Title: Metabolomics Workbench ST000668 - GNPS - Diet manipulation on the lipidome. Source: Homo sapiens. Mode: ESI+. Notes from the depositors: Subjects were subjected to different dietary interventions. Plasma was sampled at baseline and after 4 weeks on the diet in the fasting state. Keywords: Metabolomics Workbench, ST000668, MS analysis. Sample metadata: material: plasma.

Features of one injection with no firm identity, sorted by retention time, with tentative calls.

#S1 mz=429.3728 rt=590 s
x: 57.0696, intensity: 9, ion: C4H9+
x: 88.1093, intensity: 6
x: 121.1003, intensity: 4, ion: C9H13+
x: 137.0999, intensity: 8
x: 149.0911, intensity: 3
x: 149.0986, intensity: 6
x: 163.1125, intensity: 12, ion: C11H15O+
x: 165.0898, intensity: 43, ion: C10H13O2+
x: 201.1273, intensity: 5, ion: C14H17O+
x: 219.1299, intensity: 7
x: 219.1372, intensity: 12, ion: C14H19O2+
x: 429.3710, intensity: 100, ion: C29H49O2+ precursor
What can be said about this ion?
Ion formula probably C29H49O2+. Estimated probability 0.79.

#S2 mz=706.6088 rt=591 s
x: 135.1168, intensity: 15, ion: C10H15+
x: 147.1184, intensity: 11
x: 165.0908, intensity: 35, ion: C10H13O2+
x: 185.0876, intensity: 7
x: 187.1092, intensity: 7
x: 189.1612, intensity: 9
x: 205.1238, intensity: 8
x: 295.2258, intensity: 24, ion: C18H31O3+
x: 369.3470, intensity: 100
x: 429.3715, intensity: 63, ion: C29H49O2+
x: 494.3717, intensity: 8
x: 495.2625, intensity: 23
x: 663.5597, intensity: 24, ion: C44H73NO3+•
x: 706.6192, intensity: 13, ion: C47H80NO3+ precursor
Which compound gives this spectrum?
Ion formula C47H80NO3+; adduct and structure open. A better scan would help confirm this. Estimated probability 0.96.

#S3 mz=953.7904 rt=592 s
x: 102.1278, intensity: 1
x: 337.2721, intensity: 2
x: 571.4666, intensity: 1
x: 573.4850, intensity: 9
x: 597.4851, intensity: 17
x: 599.5007, intensity: 9
x: 619.5215, intensity: 2
x: 621.4847, intensity: 8
x: 623.4991, intensity: 8
x: 625.5130, intensity: 1
x: 647.4981, intensity: 3
x: 901.7251, intensity: 10
x: 918.7502, intensity: 100, ion: C59H100NO6+ loss of H2O + NH3
x: 953.7852, intensity: 20, ion: C59H105N2O7+ precursor
What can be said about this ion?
Ion formula probably C59H105N2O7+. Another ion of the same compound would help confirm this. Estimated probability 0.67.

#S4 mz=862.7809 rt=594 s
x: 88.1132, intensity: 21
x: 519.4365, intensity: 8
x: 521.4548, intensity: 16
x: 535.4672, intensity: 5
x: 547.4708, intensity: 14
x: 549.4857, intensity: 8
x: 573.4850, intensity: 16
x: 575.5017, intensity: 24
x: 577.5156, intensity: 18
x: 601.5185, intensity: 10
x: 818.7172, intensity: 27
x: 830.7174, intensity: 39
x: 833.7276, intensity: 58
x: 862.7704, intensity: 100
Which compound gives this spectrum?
Ion formula probably C54H104NO6+.

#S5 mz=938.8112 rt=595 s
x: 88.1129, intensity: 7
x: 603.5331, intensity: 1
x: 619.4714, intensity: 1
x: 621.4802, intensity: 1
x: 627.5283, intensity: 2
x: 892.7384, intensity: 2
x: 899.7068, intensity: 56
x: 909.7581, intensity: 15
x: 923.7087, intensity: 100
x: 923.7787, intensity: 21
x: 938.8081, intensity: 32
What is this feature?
Ion formula probably C60H108NO6+. A better scan would help confirm this. Much of the strong signal is not assigned to this ion.

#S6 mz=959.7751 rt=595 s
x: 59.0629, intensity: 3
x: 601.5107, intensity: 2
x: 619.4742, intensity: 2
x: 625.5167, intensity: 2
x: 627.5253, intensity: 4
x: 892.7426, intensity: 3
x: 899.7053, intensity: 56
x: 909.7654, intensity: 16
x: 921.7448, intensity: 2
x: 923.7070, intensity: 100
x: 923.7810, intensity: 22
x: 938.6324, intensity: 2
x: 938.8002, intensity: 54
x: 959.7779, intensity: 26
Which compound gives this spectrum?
Ion formula probably C61H103N2O6+. Another ion of the same compound would help confirm this. Much of the strong signal is not assigned to this ion.

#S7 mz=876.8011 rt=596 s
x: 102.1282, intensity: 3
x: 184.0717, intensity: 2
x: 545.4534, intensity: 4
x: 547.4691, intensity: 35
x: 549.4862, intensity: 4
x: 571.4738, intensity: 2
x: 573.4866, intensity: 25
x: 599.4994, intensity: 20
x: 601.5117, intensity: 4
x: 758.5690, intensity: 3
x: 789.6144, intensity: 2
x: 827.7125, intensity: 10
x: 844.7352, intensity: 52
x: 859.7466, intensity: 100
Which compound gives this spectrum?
Ion formula probably C55H106NO6+. Much of the strong signal is not assigned to this ion.

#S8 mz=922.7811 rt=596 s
x: 547.4714, intensity: 10, ion: C35H63O4+
x: 573.4843, intensity: 7, ion: C37H65O4+
x: 599.5014, intensity: 6, ion: C39H67O4+
x: 600.5059, intensity: 1
x: 601.5120, intensity: 2
x: 624.5051, intensity: 1
x: 625.5136, intensity: 2
x: 827.7076, intensity: 3, ion: C53H95O6+ loss of C6H9N
x: 844.7351, intensity: 16, ion: C53H98NO6+ loss of C6H6
x: 859.7471, intensity: 34, ion: C57H97NO4+•
x: 876.7067, intensity: 38
x: 876.7966, intensity: 4
x: 905.7438, intensity: 3
x: 922.7798, intensity: 100, ion: C59H104NO6+ precursor
Identity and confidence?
Ion formula probably C59H104NO6+. Estimated probability 0.74.

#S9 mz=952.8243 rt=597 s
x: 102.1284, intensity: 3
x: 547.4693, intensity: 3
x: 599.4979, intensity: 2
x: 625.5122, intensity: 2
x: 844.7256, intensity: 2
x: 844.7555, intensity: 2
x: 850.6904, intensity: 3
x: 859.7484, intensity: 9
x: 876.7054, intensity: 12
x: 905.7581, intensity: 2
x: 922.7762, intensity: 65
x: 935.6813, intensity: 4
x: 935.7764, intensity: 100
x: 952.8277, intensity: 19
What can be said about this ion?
Ion formula probably C61H110NO6+. A better scan would help confirm this. Much of the strong signal is not assigned to this ion.

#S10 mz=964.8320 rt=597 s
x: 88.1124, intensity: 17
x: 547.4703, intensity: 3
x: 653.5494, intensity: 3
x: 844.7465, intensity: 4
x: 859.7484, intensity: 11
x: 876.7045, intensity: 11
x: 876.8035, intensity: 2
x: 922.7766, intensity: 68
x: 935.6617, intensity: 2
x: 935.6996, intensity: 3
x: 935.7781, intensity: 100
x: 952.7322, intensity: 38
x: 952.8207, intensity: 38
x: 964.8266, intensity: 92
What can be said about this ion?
Ion formula probably C62H110NO6+. A better scan would help confirm this.

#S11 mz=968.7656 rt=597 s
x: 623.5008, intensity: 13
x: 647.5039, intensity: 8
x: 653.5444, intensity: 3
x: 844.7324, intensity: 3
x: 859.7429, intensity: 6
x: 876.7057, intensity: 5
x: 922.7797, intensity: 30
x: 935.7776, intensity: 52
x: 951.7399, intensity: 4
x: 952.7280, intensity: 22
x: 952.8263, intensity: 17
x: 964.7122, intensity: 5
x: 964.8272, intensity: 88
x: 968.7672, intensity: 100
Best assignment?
Ion formula probably C63H102NO6+.

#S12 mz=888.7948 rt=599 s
x: 88.1129, intensity: 6
x: 575.4993, intensity: 7, ion: C37H67O4+
x: 577.5164, intensity: 100, ion: C37H69O4+
x: 589.4795, intensity: 2
x: 601.5167, intensity: 4, ion: C39H69O4+
x: 603.5305, intensity: 4
x: 615.4951, intensity: 3
x: 871.7363, intensity: 21
x: 885.6679, intensity: 2
x: 885.7568, intensity: 36
What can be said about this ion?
Ion C56H106NO6+, likely [M+NH4]+ of C56H102O6; structure open. A better scan would help confirm this. Estimated probability 0.84.

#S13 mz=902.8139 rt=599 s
x: 102.1277, intensity: 6
x: 575.5003, intensity: 7, ion: C37H67O4+
x: 575.6653, intensity: 1
x: 577.5162, intensity: 100, ion: C37H69O4+
x: 589.4731, intensity: 2
x: 601.5112, intensity: 5
x: 603.5309, intensity: 4, ion: C39H71O4+
x: 615.4962, intensity: 3
x: 871.7328, intensity: 15
x: 885.6715, intensity: 5
x: 885.7566, intensity: 6
x: 888.6955, intensity: 7
x: 888.7648, intensity: 80
x: 902.8059, intensity: 18
What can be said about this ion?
Ion formula probably C57H108NO6+.

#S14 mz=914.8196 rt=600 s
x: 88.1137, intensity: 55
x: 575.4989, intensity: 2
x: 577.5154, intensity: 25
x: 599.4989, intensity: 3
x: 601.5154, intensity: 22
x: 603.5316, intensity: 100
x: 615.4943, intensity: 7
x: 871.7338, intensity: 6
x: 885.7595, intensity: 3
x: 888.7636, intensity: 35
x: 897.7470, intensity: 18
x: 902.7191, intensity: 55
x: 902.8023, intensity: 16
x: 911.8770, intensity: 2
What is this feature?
Ion formula C58H108NO6+; adduct and structure open. A better scan would help confirm this.

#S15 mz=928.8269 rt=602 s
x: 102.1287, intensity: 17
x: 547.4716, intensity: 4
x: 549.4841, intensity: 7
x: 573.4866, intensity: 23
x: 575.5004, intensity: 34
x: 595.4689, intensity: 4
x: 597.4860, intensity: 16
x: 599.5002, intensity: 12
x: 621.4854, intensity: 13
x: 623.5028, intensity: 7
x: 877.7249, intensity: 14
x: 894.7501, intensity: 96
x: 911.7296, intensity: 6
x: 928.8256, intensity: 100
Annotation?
Ion formula C59H110NO6+; adduct and structure open. A better scan would help confirm this.

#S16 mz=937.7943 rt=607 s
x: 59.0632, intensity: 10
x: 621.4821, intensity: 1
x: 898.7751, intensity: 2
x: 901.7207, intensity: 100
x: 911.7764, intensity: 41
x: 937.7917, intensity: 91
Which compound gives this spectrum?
Ion formula C59H105N2O6+; adduct and structure open. Another ion of the same compound would help confirm this.

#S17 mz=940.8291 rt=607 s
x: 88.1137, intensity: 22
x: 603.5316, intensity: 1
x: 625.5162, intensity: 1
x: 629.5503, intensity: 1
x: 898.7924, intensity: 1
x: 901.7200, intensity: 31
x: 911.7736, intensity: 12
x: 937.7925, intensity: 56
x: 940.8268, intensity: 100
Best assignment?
Ion formula probably C60H110NO6+. A better scan would help confirm this. Much of the strong signal is not assigned to this ion.

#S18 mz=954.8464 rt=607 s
x: 102.1287, intensity: 12
x: 901.7222, intensity: 12
x: 911.7771, intensity: 4
x: 937.7896, intensity: 25
x: 940.7193, intensity: 1
x: 940.8271, intensity: 100, ion: C60H110NO6+ loss of CH2
x: 954.8409, intensity: 36, ion: C61H112NO6+ precursor
Annotation?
Ion formula probably C61H112NO6+. Estimated probability 0.79.

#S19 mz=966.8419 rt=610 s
x: 88.1137, intensity: 19
x: 237.2217, intensity: 1
x: 263.2362, intensity: 2
x: 265.2527, intensity: 2
x: 547.4696, intensity: 44, ion: C35H63O4+
x: 549.4849, intensity: 55, ion: C35H65O4+
x: 573.4849, intensity: 32, ion: C37H65O4+
x: 575.5002, intensity: 46, ion: C37H67O4+
x: 577.5159, intensity: 2, ion: C37H69O4+
x: 601.5164, intensity: 37, ion: C39H69O4+
x: 603.5315, intensity: 3, ion: C39H71O4+
x: 829.7224, intensity: 3, ion: C53H97O6+
x: 846.7476, intensity: 3
x: 966.8428, intensity: 100, ion: C62H112NO6+ precursor
Identity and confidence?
Ion formula probably C62H112NO6+.

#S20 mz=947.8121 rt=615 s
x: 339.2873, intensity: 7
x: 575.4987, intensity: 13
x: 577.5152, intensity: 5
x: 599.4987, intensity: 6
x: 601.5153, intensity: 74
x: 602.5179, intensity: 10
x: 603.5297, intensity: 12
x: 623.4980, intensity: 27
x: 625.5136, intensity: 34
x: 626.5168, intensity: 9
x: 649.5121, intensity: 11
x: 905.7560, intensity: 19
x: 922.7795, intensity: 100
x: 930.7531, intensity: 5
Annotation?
Ion formula probably C62H107O6+. A better scan would help confirm this.

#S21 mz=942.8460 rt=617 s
x: 88.1133, intensity: 20
x: 576.5005, intensity: 1, ion: C36H66NO4+
x: 599.4999, intensity: 8, ion: C39H67O4+
x: 600.5038, intensity: 15
x: 601.5154, intensity: 11, ion: C39H69O4+
x: 602.5181, intensity: 19, ion: C38H68NO4+
x: 603.5320, intensity: 2, ion: C39H71O4+
x: 604.5338, intensity: 3, ion: C38H70NO4+
x: 626.5161, intensity: 1
x: 864.7458, intensity: 1
x: 882.7555, intensity: 4
x: 899.7806, intensity: 2
x: 939.8187, intensity: 1
x: 942.8417, intensity: 100, ion: C60H112NO6+ precursor
Best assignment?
Ion formula C60H112NO6+; adduct and structure open. Class: Glycerolipids. Estimated probability 0.92.

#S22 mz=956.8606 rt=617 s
x: 102.1285, intensity: 27
x: 602.5183, intensity: 2
x: 939.7534, intensity: 2
x: 942.8433, intensity: 100, ion: C60H112NO6+ loss of CH2
x: 956.8599, intensity: 65, ion: C61H114NO6+ precursor
Annotation?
Ion formula probably C61H114NO6+. A better scan would help confirm this. Estimated probability 0.84.

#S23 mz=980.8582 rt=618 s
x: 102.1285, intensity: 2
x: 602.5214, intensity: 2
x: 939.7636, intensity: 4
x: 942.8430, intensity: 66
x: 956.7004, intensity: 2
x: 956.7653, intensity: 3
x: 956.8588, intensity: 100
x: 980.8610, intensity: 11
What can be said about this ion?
Ion formula probably C63H114NO6+.

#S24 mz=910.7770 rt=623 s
x: 561.4847, intensity: 13, ion: C36H65O4+
x: 563.5000, intensity: 21, ion: C36H67O4+
x: 565.5152, intensity: 3, ion: C36H69O4+
x: 575.5004, intensity: 7, ion: C37H67O4+
x: 587.5006, intensity: 7, ion: C38H67O4+
x: 589.5154, intensity: 14, ion: C38H69O4+
x: 601.5159, intensity: 10, ion: C39H69O4+
x: 603.5316, intensity: 5, ion: C39H71O4+
x: 611.4988, intensity: 4
x: 630.6127, intensity: 5, ion: C46H78+•
x: 860.7629, intensity: 45
x: 892.8423, intensity: 14
x: 893.7556, intensity: 5, ion: C58H101O6+ loss of NH3
x: 910.7808, intensity: 100, ion: C58H104NO6+ precursor
What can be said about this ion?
Ion formula C58H104NO6+; adduct and structure open. Estimated probability 0.97.

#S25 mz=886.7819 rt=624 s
x: 523.4692, intensity: 5, ion: C33H63O4+
x: 549.4849, intensity: 11, ion: C35H65O4+
x: 551.5010, intensity: 3, ion: C35H67O4+
x: 577.5168, intensity: 7, ion: C37H69O4+
x: 587.5012, intensity: 13, ion: C38H67O4+
x: 589.5168, intensity: 23, ion: C38H69O4+
x: 591.5310, intensity: 4, ion: C38H71O4+
x: 599.5008, intensity: 10, ion: C39H67O4+
x: 601.5162, intensity: 11, ion: C39H69O4+
x: 822.7493, intensity: 8, ion: C51H100NO6+ loss of C5H4
x: 846.7504, intensity: 6, ion: C53H100NO6+ loss of C3H4
x: 868.8434, intensity: 6
x: 869.7551, intensity: 7, ion: C56H101O6+ loss of NH3
x: 886.7833, intensity: 100, ion: C56H104NO6+ precursor
What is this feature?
Ion formula C56H104NO6+; adduct and structure open. A better scan would help confirm this. Estimated probability 0.97.

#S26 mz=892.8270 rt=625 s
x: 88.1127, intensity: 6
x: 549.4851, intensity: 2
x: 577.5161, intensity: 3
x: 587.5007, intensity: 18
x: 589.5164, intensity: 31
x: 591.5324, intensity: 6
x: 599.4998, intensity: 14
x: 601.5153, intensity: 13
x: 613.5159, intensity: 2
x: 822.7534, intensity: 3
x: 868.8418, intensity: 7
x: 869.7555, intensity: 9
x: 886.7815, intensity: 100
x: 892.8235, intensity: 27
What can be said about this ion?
Ion formula probably C56H110NO6+. A better scan would help confirm this. Much of the strong signal is not assigned to this ion.

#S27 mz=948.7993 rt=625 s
x: 587.5024, intensity: 3, ion: C38H67O4+
x: 589.5170, intensity: 6, ion: C38H69O4+
x: 599.5025, intensity: 3, ion: C39H67O4+
x: 601.5176, intensity: 7, ion: C39H69O4+
x: 603.5313, intensity: 17, ion: C39H71O4+
x: 627.5335, intensity: 8, ion: C41H71O4+
x: 649.5195, intensity: 7, ion: C43H69O4+
x: 869.7532, intensity: 2, ion: C56H101O6+ loss of C5H5N
x: 886.7815, intensity: 27
x: 892.7430, intensity: 3, ion: C57H98NO6+ loss of C4H8
x: 892.8249, intensity: 16
x: 893.8295, intensity: 12
x: 931.7711, intensity: 4, ion: C61H103O6+ loss of NH3
x: 948.7984, intensity: 100, ion: C61H106NO6+ precursor
Identity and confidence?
Ion formula C61H106NO6+; adduct and structure open. Estimated probability 0.99.

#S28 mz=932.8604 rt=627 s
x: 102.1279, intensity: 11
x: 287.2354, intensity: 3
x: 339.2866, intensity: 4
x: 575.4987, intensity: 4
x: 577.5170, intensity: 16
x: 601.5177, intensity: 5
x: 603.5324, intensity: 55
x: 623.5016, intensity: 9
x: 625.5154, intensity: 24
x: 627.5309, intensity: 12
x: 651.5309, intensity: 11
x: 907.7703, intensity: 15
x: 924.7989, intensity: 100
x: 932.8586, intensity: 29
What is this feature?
Ion formula C59H114NO6+; adduct and structure open. Much of the strong signal is not assigned to this ion.

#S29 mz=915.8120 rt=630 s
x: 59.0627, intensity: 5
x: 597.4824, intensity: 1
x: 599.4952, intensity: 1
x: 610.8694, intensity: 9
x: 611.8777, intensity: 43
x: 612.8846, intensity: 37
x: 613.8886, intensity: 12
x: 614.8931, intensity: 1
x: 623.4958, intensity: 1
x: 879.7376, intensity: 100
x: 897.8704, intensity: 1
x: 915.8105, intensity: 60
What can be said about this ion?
Ion formula probably C57H107N2O6+. Another ion of the same compound would help confirm this. Much of the strong signal is not assigned to this ion.
